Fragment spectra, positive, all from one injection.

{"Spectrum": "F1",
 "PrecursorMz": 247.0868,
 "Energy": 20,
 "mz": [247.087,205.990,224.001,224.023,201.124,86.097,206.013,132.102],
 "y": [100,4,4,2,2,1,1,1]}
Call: By mass alone: 132.102 C6H14NO2+, 86.097 C5H12N+. Possible markers: 86.097 (leucine or isoleucine immonium).

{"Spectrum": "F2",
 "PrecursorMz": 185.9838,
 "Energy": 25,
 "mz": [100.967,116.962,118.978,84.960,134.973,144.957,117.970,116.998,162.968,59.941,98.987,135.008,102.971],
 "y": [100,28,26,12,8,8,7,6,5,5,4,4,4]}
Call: Likely inorganic or metal-containing ion.

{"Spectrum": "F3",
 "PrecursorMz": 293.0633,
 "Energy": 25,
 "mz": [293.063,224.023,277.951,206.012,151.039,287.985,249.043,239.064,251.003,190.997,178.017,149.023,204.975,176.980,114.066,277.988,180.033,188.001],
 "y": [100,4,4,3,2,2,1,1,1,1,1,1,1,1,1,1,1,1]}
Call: By mass alone: 151.039 C8H7O3+, 114.066 C4H8N3O+.

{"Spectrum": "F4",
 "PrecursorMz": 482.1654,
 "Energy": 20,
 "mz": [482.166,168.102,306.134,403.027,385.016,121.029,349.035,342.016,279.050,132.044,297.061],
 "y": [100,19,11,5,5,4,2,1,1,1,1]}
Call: Mass differences fit C6H8O6 to 306.134. By mass alone: 168.102 C9H14NO2+. Formula candidates: C22H28NO11+, score 0.17.

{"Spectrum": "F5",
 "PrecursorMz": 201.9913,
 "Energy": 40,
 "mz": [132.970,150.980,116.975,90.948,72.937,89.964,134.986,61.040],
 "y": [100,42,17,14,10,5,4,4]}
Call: Likely inorganic or metal-containing ion.

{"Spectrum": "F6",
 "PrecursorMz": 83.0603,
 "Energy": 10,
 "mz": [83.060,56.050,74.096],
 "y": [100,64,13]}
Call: [M+H]+ of C4H6N2; best candidate, uncertain: Fomepizole, Cc1cn[nH]c1.
Peak formulas, by exact mass: 83.060 = C4H7N2+ precursor | 56.050 = C3H6N+
Chance of each structure for C4H6N2 [M+H]+: Fomepizole, Cc1cn[nH]c1 (0.60) | 4-methylimidazole, Cc1cnc[nH]1 (0.06) | something else (0.34)

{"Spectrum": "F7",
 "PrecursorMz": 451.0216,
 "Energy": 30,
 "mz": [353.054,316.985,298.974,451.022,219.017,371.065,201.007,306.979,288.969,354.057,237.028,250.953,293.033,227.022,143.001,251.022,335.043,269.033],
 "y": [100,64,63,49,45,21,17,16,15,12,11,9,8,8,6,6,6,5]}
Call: Mass differences fit SO3 to 371.065, C6H10O5 to 288.969.

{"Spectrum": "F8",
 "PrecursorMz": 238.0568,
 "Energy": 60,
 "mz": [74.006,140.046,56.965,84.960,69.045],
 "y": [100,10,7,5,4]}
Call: By mass alone: 140.046 C5H6N3O2+. Formula candidates: C8H16NO3S2+, score 0.13.

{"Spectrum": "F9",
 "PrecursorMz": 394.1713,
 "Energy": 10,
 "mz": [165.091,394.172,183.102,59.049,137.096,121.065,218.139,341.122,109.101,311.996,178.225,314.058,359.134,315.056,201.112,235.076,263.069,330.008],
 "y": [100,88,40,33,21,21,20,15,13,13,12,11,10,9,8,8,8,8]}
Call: Likely formula C16H27NO10 ([M+H]+, ion C16H28NO10+).
Peak formulas, by exact mass: 394.172 = C16H28NO10+ precursor | 359.134 = C16H23O9+ | 218.139 = C10H20NO4+ | 201.112 = C10H17O4+ | 183.102 = C10H15O3+ | 165.091 = C10H13O2+ | 137.096 = C9H13O+ | 121.065 = C8H9O+ | 109.101 = C8H13+ | 59.049 = C3H7O+

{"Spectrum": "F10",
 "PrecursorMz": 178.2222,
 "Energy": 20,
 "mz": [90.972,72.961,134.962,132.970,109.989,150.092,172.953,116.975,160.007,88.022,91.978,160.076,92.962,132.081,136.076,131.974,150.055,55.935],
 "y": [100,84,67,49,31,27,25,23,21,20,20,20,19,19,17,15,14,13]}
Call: No annotation.

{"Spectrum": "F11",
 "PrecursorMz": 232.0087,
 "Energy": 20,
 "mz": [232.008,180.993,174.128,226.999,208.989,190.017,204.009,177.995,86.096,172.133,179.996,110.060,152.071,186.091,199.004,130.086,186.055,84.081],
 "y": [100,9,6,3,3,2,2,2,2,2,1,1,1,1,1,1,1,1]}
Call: Unknown.

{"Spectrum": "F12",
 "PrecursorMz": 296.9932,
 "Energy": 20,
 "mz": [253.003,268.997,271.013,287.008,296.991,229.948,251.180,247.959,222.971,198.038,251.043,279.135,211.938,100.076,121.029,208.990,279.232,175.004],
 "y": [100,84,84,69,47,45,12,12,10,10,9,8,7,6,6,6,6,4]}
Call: Mass differences fit CO to 268.997, CO2 to 253.003.

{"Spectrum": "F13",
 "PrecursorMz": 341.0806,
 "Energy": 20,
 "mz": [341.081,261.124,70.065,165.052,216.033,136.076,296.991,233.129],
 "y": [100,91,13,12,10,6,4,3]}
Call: [M+H]+ of C14H16N2O6S; probably cyclo(Pro-sTyr), O=C1NC(Cc2ccc(OS(=O)(=O)O)cc2)C(=O)N2CCCC12 or a near isomer.
Peak formulas, by exact mass: 341.081 = C14H17N2O6S+ precursor | 261.124 = C14H17N2O3+ | 216.033 = C8H10NO4S+ | 136.076 = C8H10NO+ | 70.065 = C4H8N+
Chance of each structure for C14H16N2O6S [M+H]+: cyclo(Pro-sTyr), O=C1NC(Cc2ccc(OS(=O)(=O)O)cc2)C(=O)N2CCCC12 (0.71) | something else (0.29)

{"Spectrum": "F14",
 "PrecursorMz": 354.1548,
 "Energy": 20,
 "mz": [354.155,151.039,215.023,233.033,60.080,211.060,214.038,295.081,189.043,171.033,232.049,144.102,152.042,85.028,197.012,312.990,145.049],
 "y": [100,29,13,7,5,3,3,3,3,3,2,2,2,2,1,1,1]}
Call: By mass alone: 144.102 C7H14NO2+, 85.028 C4H5O2+, 60.080 C3H10N+.

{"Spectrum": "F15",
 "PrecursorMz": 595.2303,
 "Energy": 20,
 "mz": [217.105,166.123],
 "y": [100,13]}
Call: By mass alone: 166.123 C10H16NO+. Formula candidates: C26H40N2NaO10S+, score 0.33.

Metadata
Study organism: Homo sapiens
Data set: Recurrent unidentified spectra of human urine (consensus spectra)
